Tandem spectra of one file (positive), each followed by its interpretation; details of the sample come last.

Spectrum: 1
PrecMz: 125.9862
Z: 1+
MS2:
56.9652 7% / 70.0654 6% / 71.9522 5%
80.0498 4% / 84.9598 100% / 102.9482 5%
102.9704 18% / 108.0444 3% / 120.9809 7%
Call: Likely calcium adduct ion: CaC3H4NO2+. Estimated probability 0.65. Retention 1.1 min.

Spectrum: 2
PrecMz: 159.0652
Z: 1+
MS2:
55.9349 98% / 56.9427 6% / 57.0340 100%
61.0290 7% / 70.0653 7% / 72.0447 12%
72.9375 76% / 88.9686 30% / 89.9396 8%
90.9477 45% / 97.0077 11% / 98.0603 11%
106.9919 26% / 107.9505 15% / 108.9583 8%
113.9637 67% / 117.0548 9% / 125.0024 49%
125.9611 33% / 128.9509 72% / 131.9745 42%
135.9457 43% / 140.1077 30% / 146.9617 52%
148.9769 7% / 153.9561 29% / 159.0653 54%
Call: Best ion formula, uncertain: C7H11O4+. Some main peaks are unassigned, so the spectrum may be mixed. Retention 1.1 min.

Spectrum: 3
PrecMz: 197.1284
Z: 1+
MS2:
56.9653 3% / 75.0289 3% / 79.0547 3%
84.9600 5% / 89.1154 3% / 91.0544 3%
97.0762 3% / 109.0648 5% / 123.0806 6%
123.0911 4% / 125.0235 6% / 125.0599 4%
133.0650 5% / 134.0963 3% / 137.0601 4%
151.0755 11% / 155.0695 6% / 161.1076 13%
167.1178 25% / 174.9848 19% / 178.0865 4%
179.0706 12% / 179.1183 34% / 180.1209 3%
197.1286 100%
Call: Precursor loses H2O to 179.1183, CH2O to 167.1178, 2 H2O to 161.1076. Best ion formula, uncertain: C10H17N2O2+. Estimated probability 0.86. Retention 1.1 min.

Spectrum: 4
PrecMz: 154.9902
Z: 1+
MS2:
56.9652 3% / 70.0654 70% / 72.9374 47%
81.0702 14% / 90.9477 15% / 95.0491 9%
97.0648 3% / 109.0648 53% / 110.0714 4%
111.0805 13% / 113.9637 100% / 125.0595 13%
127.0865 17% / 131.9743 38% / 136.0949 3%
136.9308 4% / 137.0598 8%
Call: Likely iron adduct ion: FeC4H7N2O+. Estimated probability 0.95. Retention 1.1 min.

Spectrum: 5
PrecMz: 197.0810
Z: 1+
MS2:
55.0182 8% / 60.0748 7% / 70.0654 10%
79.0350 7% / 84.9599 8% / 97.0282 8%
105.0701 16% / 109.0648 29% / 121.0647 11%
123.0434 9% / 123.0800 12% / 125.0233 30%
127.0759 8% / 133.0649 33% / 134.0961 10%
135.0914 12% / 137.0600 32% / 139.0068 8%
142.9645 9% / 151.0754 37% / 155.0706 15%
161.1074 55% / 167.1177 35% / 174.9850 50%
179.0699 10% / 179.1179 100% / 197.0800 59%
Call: Precursor loses C2H2O to 155.0706, CH2O2 to 151.0754, C2H4O2 to 137.0600, CH2O2 + H2O to 133.0649. Composition C10H13O4+; not identified further. Retention 1.1 min.

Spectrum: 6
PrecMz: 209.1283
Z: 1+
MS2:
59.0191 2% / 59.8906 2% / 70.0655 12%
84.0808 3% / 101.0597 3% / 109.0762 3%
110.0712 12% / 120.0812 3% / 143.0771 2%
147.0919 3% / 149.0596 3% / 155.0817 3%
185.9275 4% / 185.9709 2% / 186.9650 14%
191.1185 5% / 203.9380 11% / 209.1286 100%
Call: Precursor loses H2O to 191.1185. Best ion formula, uncertain: C11H17N2O2+. Retention 1.1 min.

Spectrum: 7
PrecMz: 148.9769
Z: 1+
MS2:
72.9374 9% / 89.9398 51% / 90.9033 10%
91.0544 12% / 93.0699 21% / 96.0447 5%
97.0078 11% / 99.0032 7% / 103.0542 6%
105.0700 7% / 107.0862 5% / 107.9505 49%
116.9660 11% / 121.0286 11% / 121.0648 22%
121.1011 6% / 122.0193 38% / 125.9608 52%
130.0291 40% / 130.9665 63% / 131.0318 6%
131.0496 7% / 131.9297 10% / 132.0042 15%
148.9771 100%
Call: Reads as inorganic or metal-containing ion. Estimated probability 0.80. Retention 1.2 min.

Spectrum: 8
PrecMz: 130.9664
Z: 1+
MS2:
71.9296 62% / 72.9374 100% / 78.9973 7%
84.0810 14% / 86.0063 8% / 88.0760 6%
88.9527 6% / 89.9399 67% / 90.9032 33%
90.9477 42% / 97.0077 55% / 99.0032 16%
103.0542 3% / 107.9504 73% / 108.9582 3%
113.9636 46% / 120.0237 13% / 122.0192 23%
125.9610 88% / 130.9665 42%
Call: Likely iron adduct ion: FeC2H5NO2+. Estimated probability 0.97. Retention 1.2 min.

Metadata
Organism: Homo sapiens
Acquired on: Q Exactive
Preparation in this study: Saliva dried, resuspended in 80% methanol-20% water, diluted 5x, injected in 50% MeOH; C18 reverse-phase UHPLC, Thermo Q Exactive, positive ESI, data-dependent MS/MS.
Material: saliva
Time: 16:00 h
Extract: 80% methanol
Data set: SEED - Saliva Dataset
Tags: saliva, human, SEED
Accession: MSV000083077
